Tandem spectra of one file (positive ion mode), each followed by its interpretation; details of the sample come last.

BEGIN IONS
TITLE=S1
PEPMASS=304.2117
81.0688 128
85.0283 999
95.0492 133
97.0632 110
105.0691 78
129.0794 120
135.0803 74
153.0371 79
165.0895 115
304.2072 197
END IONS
Ion formula C15H30NO5+; adduct and structure open. This scan alone may not settle the call. Eluted at 2.4 min.

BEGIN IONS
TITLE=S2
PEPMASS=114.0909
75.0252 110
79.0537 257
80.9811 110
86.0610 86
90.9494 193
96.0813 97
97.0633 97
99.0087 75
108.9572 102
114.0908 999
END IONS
Ion C6H12NO+, likely [M+H]+ of C6H11NO; structure open. Eluted at 2.3 min.

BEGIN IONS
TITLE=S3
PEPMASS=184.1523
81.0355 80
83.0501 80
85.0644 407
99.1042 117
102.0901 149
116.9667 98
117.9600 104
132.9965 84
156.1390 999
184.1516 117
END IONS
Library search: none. No formula scored well. Eluted at 2.5 min.

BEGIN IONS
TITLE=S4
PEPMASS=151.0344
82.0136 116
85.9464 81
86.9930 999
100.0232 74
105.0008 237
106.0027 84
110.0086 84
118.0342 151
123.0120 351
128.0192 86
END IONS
Reads as magnesium adduct ion (MgC5H7N2O2+). Eluted at 2.2 min.

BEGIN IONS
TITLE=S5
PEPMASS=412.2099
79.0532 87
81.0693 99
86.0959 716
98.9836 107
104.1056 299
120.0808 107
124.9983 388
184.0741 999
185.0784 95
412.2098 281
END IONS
Tentatively the lipid LPC 9:1;O (C17H34NO8P, [M+H]+). Eluted at 2.3 min.

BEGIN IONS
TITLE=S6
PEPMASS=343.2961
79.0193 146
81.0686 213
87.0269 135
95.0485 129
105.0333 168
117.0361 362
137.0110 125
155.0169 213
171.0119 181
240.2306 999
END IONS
Best ion formula, uncertain: C19H39N2O3+. Eluted at 2.6 min.

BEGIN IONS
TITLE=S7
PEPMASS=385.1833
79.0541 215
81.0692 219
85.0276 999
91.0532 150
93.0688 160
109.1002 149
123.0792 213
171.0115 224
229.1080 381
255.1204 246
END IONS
Best ion formula, uncertain: C17H30NaO8+. This ion alone may not settle the call. Eluted at 2.6 min.

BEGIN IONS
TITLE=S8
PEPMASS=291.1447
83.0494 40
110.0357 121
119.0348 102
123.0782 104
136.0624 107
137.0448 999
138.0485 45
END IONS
Ion C14H19N4O3+, likely [M+H]+ of C14H18N4O3; structure open. This scan alone may not settle the call. Eluted at 2.4 min.

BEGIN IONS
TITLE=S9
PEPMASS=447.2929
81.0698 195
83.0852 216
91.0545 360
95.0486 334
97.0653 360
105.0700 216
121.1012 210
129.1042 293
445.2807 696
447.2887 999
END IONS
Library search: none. No formula scored well. Small ions: 121.1012 C9H13+, 105.0700 C8H9+, 97.0653 C6H9O+, 91.0545 C7H7+, 83.0852 C6H11+. Possible markers: 91.0545 (benzyl or tropylium). Eluted at 2.5 min.

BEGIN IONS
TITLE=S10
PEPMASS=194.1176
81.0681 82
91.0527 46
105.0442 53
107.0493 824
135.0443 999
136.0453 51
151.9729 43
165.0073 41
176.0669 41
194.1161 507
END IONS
Ion formula C11H16NO2+; adduct and structure open. This scan alone may not settle the call. Eluted at 2.2 min.

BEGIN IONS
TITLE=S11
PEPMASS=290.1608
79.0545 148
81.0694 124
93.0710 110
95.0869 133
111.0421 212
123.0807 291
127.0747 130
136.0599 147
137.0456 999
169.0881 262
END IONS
Best ion formula, uncertain: C13H24NO6+. This scan alone may not settle the call. Eluted at 2.3 min.

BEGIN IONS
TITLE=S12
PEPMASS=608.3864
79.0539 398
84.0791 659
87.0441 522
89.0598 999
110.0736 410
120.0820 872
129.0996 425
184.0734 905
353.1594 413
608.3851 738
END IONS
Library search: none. No formula scored well. Small ions: 89.0598 C4H9O2+, 87.0441 C4H7O2+, 84.0791 C5H10N+, 79.0539 C6H7+. Possible markers: 89.0598 (polyethylene glycol unit), 84.0791 (lysine or pipecolate immonium). Eluted at 2.3 min.

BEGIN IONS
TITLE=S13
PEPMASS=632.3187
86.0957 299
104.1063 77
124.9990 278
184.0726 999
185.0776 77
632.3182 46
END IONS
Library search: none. Tentative formulas, best first: C35H47NNaO8+, score 0.08. Small ions: 104.1063 C5H14NO+, 86.0957 C5H12N+. Eluted at 2.6 min.

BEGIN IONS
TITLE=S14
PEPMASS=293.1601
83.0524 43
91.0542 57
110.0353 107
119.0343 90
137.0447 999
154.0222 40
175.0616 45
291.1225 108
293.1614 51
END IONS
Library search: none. Tentative formulas, best first: C14H21N4O3+, score 0.20. Small ions: 91.0542 C7H7+. Eluted at 2.4 min.

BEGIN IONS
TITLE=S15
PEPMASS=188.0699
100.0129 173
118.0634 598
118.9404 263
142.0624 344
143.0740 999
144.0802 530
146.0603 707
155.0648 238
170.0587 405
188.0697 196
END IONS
Fragment formulas: 146.0603 C9H8NO+, 144.0802 C10H10N+, 118.0634 C8H8N+. Ion formula C11H10NO2+; adduct and structure open. Eluted at 2.2 min.

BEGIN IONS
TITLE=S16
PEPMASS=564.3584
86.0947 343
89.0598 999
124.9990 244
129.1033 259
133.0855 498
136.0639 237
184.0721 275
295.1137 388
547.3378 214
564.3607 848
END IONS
Likely dodecaethylene glycol, OCCOCCOCCOCCOCCOCCOCCOCCOCCOCCOCCOCCO (C24H50O13, [M+NH4]+). Eluted at 2.3 min.
Ranked candidates for C24H50O13 [M+NH4]+: dodecaethylene glycol, OCCOCCOCCOCCOCCOCCOCCOCCOCCOCCOCCOCCO 0.82; something else 0.18

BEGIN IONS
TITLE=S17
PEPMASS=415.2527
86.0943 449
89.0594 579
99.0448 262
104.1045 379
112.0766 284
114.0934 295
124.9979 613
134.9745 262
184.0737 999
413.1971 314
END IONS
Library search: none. No formula scored well. Small ions: 112.0766 C6H10NO+, 99.0448 C5H7O2+, 89.0594 C4H9O2+. Possible markers: 89.0594 (polyethylene glycol unit). Eluted at 2.3 min.

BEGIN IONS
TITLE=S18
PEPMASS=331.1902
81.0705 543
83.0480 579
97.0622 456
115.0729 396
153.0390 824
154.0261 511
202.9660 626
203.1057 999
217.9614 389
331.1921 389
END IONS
Peaks explained: 203.1057 C13H15O2+, 83.0480 C5H7O+, 81.0705 C6H9+. Best ion formula, uncertain: C20H27O4+. Some main peaks are unassigned, so the spectrum may be mixed. Eluted at 2.6 min.

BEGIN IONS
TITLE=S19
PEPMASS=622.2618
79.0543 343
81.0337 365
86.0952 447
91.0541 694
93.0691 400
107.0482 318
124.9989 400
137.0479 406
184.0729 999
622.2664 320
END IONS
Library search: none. No formula scored well. Small ions: 91.0541 C7H7+, 86.0952 C5H12N+, 79.0543 C6H7+. Possible markers: 91.0541 (benzyl or tropylium). Eluted at 2.4 min.

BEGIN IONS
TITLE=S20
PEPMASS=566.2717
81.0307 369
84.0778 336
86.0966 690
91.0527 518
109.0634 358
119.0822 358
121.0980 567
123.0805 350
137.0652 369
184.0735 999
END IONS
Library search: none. No formula scored well. Small ions: 86.0966 C5H12N+. Eluted at 2.6 min.

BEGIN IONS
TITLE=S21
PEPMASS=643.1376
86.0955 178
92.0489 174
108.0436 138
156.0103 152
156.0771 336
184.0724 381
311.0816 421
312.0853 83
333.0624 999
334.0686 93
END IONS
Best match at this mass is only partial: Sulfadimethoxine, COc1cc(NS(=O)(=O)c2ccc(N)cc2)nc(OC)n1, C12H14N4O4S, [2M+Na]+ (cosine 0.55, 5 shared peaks). No formula scored well. Small ions: 92.0489 C6H6N+, 86.0955 C5H12N+. Eluted at 2.4 min.

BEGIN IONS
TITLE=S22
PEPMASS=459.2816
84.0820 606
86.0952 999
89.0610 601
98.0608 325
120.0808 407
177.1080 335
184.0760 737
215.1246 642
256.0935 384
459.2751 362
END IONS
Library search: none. No formula scored well. Small ions: 120.0808 C8H10N+, 98.0608 C5H8NO+, 86.0952 C5H12N+. Possible markers: 120.0808 (phenylalanine immonium). Eluted at 2.3 min.

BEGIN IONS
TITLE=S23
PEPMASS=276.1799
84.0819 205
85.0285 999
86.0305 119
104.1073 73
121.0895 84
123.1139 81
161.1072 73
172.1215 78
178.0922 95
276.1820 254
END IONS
Best ion formula, uncertain: C13H26NO5+. Eluted at 2.2 min.

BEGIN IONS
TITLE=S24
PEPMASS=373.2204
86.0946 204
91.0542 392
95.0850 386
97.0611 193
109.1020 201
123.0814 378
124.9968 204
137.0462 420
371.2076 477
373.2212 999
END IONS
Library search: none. No formula scored well. Small ions: 109.1020 C8H13+, 95.0850 C7H11+, 91.0542 C7H7+. Possible markers: 91.0542 (benzyl or tropylium). Eluted at 2.6 min.

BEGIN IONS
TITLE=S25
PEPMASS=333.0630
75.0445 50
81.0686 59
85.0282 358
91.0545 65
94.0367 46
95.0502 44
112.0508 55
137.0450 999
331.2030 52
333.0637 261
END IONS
Likely Sulfadimethoxine, COc1cc(NS(=O)(=O)c2ccc(N)cc2)nc(OC)n1 or a close isomer (C12H14N4O4S, [M+Na]+). This ion alone may not settle the call. Eluted at 2.5 min.

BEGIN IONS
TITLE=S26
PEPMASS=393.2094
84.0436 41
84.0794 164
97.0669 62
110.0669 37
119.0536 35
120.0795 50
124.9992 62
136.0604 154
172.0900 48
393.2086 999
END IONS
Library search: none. No formula scored well. Small ions: 84.0794 C5H10N+. Possible markers: 84.0794 (lysine or pipecolate immonium). Eluted at 2.3 min.

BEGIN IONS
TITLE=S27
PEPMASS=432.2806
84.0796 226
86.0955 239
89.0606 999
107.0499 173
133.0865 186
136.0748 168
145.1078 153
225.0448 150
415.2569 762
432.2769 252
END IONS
Best ion formula, uncertain: C18H42NO10+. This spectrum alone may not be enough to confirm it. Eluted at 2.3 min.

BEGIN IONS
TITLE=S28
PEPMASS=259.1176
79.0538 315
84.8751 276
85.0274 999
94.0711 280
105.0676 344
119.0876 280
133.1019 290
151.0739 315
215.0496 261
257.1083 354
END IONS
Best ion formula, uncertain: C12H19O6+. Some main peaks are unassigned, so the spectrum may be mixed. Eluted at 2.3 min.

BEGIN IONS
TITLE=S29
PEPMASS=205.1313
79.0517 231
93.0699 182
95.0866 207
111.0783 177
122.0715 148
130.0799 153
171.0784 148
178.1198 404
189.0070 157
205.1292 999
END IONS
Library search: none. No formula scored well. Losses from the precursor: HCN to 178.1198. Small ions: 93.0699 C7H9+. Eluted at 2.5 min.

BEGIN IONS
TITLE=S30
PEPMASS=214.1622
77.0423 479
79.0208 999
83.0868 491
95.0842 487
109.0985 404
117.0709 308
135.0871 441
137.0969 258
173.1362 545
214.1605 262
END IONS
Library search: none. No formula scored well. Eluted at 2.5 min.

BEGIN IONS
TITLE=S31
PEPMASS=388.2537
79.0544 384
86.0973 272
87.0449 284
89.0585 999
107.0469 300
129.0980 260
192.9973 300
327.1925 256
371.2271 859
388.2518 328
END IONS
Best ion formula, uncertain: C16H38NO9+. Eluted at 2.3 min.

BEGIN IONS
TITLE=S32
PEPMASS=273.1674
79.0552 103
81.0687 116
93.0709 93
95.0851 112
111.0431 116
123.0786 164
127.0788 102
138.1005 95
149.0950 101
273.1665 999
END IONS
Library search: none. Tentative formulas, best first: C14H25O5+, score 0.10. Small ions: 95.0851 C7H11+, 79.0552 C6H7+. Eluted at 2.4 min.

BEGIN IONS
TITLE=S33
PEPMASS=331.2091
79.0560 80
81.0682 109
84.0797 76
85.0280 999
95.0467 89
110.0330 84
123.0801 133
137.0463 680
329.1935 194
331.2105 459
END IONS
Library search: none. No formula scored well. Small ions: 85.0280 C4H5O2+, 84.0797 C5H10N+. Eluted at 2.4 min.

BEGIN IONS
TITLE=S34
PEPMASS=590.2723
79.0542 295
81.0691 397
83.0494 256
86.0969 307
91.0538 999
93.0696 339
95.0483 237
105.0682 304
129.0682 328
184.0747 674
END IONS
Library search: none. Tentative formulas, best first: C27H45NO11P+, score 0.13. Small ions: 93.0696 C7H9+, 91.0538 C7H7+, 86.0969 C5H12N+, 79.0542 C6H7+. Possible markers: 91.0538 (benzyl or tropylium). Eluted at 2.5 min.

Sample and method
Source: Mus musculus
MS platform: maXis
Run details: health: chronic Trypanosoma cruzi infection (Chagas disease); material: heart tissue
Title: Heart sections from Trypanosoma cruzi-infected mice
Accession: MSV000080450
